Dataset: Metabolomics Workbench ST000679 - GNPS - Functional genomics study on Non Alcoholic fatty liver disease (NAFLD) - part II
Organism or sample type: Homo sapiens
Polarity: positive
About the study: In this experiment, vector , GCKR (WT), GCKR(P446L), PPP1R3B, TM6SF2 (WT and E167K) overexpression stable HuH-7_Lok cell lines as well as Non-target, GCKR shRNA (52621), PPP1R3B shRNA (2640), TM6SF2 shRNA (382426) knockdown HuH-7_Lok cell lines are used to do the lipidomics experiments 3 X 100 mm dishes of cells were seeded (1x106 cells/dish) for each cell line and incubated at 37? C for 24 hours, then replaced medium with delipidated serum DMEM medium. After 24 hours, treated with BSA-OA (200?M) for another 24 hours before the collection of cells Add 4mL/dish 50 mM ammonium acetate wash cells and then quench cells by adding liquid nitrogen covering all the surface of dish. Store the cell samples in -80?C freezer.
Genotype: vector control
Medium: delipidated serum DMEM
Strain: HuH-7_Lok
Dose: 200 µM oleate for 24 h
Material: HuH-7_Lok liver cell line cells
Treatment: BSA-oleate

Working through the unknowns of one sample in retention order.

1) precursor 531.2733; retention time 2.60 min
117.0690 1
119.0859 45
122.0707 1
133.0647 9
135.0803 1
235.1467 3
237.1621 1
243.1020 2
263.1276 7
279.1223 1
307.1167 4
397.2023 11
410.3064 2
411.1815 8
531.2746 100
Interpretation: Ion formula probably C33H39O6+. This ion alone may not settle the call. (p = 0.61).
Peaks: 531.2746 = C33H39O6+ precursor; 411.1815 = C24H27O6+ (C9H12 lost); 397.2023 = C24H29O5+ (C9H10O lost); 307.1167 = C16H19O6+; 263.1276 = C15H19O4+; 243.1020 = C15H15O3+; 235.1467 = C18H19+; 133.0647 = C9H9O+; 119.0859 = C9H11+

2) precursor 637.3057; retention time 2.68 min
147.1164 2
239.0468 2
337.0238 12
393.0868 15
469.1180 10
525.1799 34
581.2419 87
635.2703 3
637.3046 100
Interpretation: Ion formula probably C33H51O8P2+. This ion alone may not settle the call. (p = 0.76).
Peaks: 637.3046 = C33H51O8P2+ precursor; 581.2419 = C29H43O8P2+ (C4H8 lost); 525.1799 = C25H35O8P2+ (C8H16 lost); 469.1180 = C21H27O8P2+ (C12H24 lost); 393.0868 = C15H23O8P2+

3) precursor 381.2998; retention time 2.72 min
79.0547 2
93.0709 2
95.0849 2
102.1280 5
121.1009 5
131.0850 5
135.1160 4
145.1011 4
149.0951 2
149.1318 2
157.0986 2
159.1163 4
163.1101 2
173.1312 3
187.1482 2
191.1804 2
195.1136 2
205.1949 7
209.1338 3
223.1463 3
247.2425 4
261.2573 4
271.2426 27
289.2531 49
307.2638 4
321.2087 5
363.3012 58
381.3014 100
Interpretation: Ion formula probably C23H41O4+. (p = 0.70).
Peaks: 381.3014 = C23H41O4+ precursor; 307.2638 = C20H35O2+ (C3H6O2 lost); 289.2531 = C20H33O+ (C3H8O3 lost); 271.2426 = C20H31+ (C3H10O4 lost); 261.2573 = C19H33+ (C4H8O4 lost); 247.2425 = C18H31+ (C5H10O4 lost); 205.1949 = C15H25+ (C8H16O4 lost); 159.1163 = C12H15+; 149.1318 = C11H17+; 149.0951 = C10H13O+; 145.1011 = C11H13+; 135.1160 = C10H15+; 131.0850 = C10H11+; 121.1009 = C9H13+

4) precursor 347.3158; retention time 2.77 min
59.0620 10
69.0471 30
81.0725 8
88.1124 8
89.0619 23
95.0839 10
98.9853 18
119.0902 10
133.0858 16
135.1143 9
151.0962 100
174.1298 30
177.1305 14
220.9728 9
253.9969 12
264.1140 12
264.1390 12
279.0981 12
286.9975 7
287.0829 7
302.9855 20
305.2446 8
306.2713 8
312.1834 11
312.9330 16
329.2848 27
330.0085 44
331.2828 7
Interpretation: Ion formula probably C20H43O4+.

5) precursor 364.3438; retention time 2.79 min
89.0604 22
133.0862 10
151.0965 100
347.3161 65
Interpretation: Likely 2-[2-(2-tetradecoxyethoxy)ethoxy]ethanol, CCCCCCCCCCCCCCOCCOCCOCCO or a close isomer (C20H42O4, [M+NH4]+). (p = 0.72).
Peaks: 347.3161 = C20H43O4+ (NH3 lost); 151.0965 = C6H15O4+
Candidates for C20H42O4 [M+NH4]+, with the chance of each: 2-[2-(2-tetradecoxyethoxy)ethoxy]ethanol, CCCCCCCCCCCCCCOCCOCCOCCO, p=0.72; none of these, p=0.28

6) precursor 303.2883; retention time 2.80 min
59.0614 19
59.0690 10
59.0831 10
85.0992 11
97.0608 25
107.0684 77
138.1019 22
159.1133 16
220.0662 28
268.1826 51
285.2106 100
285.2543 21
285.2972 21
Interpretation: By mass alone: 59.0614 C2H7N2+.

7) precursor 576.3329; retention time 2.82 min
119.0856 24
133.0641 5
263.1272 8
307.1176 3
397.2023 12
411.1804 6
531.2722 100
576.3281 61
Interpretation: Candidate ion formulas, none certain: C35H46NO6+, score 0.22. By mass alone: 119.0856 C9H11+.

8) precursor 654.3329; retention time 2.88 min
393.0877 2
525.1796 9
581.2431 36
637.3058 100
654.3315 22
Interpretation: [M+NH4]+ of C33H50O8P2; best candidate, uncertain: CC(C)(C)c1ccc(OP2(=O)OCC3(CO2)COP(=O)(Oc2ccc(C(C)(C)C)cc2C(C)(C)C)OC3)c(C(C)(C)C)c1. (p = 0.63).
Peaks: 654.3315 = C33H54NO8P2+ precursor; 637.3058 = C33H51O8P2+ (NH3 lost); 581.2431 = C29H43O8P2+ (C4H11N lost); 525.1796 = C25H35O8P2+ (C8H19N lost)
Candidates for C33H50O8P2 [M+NH4]+, with the chance of each: CC(C)(C)c1ccc(OP2(=O)OCC3(CO2)COP(=O)(Oc2ccc(C(C)(C)C)cc2C(C)(C)C)OC3)c(C(C)(C)C)c1, p=0.63; none of these, p=0.37

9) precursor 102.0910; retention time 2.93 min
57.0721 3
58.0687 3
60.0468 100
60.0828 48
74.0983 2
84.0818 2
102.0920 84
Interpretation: Ion formula probably C5H12NO+.

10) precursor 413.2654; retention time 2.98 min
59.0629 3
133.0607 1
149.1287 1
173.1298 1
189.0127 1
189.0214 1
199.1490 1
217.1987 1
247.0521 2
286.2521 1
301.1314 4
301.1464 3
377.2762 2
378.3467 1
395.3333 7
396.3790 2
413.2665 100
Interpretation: Ion formula probably C24H38NaO4+. A better scan would help confirm this.

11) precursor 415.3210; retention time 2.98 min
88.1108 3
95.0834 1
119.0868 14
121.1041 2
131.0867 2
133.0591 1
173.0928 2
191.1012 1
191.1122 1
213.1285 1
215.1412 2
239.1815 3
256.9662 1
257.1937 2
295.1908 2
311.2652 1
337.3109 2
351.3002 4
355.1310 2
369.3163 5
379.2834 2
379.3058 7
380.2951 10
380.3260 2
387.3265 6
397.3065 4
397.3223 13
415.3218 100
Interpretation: The ion is C27H43O3+.

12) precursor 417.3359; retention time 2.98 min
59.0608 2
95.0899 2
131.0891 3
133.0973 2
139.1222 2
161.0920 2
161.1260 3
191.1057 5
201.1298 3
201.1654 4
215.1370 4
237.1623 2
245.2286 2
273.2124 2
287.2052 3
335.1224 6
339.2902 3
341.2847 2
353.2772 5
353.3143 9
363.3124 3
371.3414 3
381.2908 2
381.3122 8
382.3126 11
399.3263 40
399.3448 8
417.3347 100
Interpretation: The ion is C27H45O3+.

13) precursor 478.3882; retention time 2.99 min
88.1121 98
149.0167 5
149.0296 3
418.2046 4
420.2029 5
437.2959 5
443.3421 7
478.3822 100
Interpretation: Candidate ion formulas, none certain: C29H52NO4+, score 0.09. By mass alone: 88.1121 C5H14N+.

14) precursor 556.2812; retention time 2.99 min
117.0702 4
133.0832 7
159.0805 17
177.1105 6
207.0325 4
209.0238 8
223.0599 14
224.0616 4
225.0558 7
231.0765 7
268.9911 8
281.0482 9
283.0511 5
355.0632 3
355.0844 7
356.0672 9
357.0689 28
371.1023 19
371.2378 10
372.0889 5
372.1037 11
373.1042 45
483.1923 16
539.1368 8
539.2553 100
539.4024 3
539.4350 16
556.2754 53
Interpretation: Candidate ion formulas, none certain: C33H38N3O5+, score 0.16. Precursor loses NH3 to 539.2553.

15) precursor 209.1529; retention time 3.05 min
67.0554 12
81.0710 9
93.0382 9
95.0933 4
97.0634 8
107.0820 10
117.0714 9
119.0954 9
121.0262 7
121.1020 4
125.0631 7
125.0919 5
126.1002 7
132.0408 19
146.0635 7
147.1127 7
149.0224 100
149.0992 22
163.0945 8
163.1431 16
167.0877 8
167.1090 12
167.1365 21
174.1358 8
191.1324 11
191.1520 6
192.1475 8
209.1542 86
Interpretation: The ion is C13H21O2+. A better scan would help confirm this. Some main peaks are unassigned, so the spectrum may be mixed.

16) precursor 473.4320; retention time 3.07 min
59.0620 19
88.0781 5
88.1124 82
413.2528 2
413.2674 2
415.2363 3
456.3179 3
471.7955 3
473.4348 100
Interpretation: Candidate ion formulas, none certain: C27H57N2O4+, score 0.20. By mass alone: 88.1124 C5H14N+.

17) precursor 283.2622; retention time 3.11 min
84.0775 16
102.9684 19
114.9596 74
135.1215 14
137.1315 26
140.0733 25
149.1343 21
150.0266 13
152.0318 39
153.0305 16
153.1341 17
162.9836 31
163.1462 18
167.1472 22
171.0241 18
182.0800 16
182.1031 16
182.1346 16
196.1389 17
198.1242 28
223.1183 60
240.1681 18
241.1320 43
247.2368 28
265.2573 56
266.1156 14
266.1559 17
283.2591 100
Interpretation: Not annotated.

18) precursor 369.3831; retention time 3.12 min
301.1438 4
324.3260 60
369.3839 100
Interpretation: Candidate ion formulas, none certain: C23H49N2O+, score 0.34. Precursor loses C2H7N to 324.3260.

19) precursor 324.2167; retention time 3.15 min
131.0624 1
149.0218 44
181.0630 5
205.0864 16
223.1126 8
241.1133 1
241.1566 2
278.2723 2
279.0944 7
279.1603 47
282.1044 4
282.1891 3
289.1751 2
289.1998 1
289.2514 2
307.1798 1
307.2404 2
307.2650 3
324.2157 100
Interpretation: Ion formula probably C18H30NO4+. The call may need more than this one scan.
